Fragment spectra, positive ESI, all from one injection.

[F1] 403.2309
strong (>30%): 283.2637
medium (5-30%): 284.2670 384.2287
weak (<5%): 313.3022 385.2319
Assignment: Tentative composition C20H35O8+. A better scan would help confirm this. Estimated probability 0.61. Retention 1972 s.

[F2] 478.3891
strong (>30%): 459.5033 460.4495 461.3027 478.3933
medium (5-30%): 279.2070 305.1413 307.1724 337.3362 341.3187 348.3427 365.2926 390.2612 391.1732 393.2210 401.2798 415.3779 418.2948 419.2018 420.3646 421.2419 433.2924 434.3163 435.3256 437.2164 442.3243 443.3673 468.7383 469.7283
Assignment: Tentative composition C29H52NO4+. A better scan would help confirm this. Some main peaks are unassigned, so the spectrum may be mixed. Retention 1978 s.

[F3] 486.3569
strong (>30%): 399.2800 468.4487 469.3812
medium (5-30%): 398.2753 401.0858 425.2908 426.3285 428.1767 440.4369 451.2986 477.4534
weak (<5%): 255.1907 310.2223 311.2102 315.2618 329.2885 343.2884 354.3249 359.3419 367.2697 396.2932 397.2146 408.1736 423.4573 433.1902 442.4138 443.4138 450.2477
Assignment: Tentative composition C30H48NO4+. A better scan would help confirm this. Retention 1969 s.

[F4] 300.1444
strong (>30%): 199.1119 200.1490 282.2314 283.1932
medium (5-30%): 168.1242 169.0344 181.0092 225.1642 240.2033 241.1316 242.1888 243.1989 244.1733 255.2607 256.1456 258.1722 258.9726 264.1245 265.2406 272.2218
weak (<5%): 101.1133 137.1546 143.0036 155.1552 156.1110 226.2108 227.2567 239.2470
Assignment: Mass differences fit 2 H2O to 264.1245. By mass alone: 168.1242 C7H14N5+. Formula: undetermined. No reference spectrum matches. Retention 1980 s.

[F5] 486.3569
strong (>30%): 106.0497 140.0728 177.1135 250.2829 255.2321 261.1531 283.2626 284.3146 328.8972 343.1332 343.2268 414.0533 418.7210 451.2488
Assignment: Tentative composition C30H48NO4+. Retention 1968 s.

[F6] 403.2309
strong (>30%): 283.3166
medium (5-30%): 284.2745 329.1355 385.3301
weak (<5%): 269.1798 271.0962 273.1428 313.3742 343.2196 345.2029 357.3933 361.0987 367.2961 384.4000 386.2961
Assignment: Tentative composition C20H35O8+. A better scan would help confirm this. Some main peaks are unassigned, so the spectrum may be mixed. Retention 1973 s.

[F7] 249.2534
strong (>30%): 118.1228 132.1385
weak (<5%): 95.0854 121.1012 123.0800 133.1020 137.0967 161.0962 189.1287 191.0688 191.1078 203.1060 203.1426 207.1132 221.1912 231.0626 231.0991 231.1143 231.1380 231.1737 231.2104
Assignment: By mass alone: 132.1385 C7H18NO+, 118.1228 C6H16NO+. Formula: undetermined. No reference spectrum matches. Retention 1978 s.

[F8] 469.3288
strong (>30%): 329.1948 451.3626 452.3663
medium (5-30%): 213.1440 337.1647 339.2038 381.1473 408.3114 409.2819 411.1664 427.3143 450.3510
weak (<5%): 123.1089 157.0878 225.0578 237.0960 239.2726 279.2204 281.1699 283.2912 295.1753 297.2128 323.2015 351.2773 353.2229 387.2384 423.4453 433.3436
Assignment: Tentative composition C30H45O4+. This spectrum alone may not be enough to confirm it. Retention 1980 s.

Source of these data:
Sample origin: Homo sapiens
Mass spectrometer: LTQ Velos ETD
Study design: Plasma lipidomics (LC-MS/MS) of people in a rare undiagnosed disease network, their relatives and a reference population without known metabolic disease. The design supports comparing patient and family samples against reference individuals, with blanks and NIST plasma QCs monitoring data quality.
Material: blood plasma
Method: LC-MS/MS lipidomics positive mode
Clinical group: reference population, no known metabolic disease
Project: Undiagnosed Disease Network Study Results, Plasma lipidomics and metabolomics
